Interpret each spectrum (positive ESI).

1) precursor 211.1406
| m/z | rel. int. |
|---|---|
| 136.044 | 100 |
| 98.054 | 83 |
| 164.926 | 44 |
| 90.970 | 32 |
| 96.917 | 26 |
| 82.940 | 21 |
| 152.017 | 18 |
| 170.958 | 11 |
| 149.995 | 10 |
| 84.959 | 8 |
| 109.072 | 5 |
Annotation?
Composition C9H20N2NaO2+; not identified further. This ion alone may not settle the call. Much of the strong signal is not assigned to this ion. Observed at 13 s.

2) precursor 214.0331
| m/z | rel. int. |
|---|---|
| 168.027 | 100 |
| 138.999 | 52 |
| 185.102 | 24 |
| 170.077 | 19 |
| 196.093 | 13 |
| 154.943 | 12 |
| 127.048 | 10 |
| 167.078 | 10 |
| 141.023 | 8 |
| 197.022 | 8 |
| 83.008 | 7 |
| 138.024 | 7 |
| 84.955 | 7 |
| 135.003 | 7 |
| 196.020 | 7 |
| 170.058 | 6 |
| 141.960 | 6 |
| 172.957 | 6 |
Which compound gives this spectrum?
Composition C8H8NO6+; not identified further. A better scan would help confirm this. Much of the strong signal is not assigned to this ion. Observed at 44 s.

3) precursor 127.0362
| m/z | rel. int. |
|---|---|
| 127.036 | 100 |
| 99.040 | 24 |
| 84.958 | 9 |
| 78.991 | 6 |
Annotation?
Ion formula probably C4H8NaO3+. (p = 0.54). Observed at 78 s.
Peak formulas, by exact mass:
- 99.040 C3H8NaO2+ (CO lost)
- 127.036 C4H8NaO3+ (precursor)
Possible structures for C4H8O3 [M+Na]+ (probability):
- Methyl lactate, COC(=O)C(C)O, p=31%
- none of these, p=69%

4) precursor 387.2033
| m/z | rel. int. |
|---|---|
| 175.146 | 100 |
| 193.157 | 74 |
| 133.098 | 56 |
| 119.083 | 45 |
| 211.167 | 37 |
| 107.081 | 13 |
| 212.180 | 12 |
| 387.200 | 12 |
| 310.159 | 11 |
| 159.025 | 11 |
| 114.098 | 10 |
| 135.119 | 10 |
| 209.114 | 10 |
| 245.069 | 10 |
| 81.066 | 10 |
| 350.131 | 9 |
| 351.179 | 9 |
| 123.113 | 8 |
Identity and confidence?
Ion C19H31O8+, likely [M+H]+ of C19H30O8; structure open. (p = 0.78). Observed at 136 s.
Peak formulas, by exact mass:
- 175.146 C13H19+
- 193.157 C13H21O+
- 209.114 C12H17O3+
- 211.167 C13H23O2+
- 351.179 C19H27O6+ (2 H2O lost)
- 387.200 C19H31O8+ (precursor)

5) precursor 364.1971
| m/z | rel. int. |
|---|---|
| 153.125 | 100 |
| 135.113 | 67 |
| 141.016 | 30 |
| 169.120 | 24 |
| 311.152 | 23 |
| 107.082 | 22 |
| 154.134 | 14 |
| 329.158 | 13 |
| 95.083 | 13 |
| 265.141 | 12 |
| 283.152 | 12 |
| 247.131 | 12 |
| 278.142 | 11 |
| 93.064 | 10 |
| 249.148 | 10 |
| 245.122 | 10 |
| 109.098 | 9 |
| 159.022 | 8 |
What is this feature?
Ion formula probably C16H30NO8+. This ion alone may not settle the call. Much of the strong signal is not assigned to this ion. Observed at 168 s.

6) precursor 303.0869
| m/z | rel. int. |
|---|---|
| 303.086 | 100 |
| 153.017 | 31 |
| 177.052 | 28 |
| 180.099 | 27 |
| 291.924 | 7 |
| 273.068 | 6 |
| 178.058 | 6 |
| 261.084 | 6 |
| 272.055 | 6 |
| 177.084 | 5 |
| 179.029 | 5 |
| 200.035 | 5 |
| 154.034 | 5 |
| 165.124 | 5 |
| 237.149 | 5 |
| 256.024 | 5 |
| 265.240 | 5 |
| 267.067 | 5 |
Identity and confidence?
Composition C16H15O6+; not identified further. Observed at 172 s.

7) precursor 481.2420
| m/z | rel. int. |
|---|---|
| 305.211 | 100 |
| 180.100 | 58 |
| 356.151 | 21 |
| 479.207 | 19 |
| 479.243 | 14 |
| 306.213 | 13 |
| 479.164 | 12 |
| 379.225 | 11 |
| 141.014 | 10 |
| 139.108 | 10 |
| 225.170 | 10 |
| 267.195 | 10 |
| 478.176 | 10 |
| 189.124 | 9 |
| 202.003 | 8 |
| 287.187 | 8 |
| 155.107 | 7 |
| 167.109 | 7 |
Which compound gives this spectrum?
Mass differences fit C6H8O6 to 305.211. Fragments with one fitting formula: 155.107 C9H15O2+. Formula: undetermined. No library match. Observed at 177 s.

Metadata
Source: Homo sapiens
Mass spectrometer: maXis
Study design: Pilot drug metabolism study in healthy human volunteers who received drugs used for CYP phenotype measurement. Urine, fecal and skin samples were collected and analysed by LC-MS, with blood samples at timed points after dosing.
This injection: clinical group: healthy; material: urine
Project: DrugMetabolism
Accession: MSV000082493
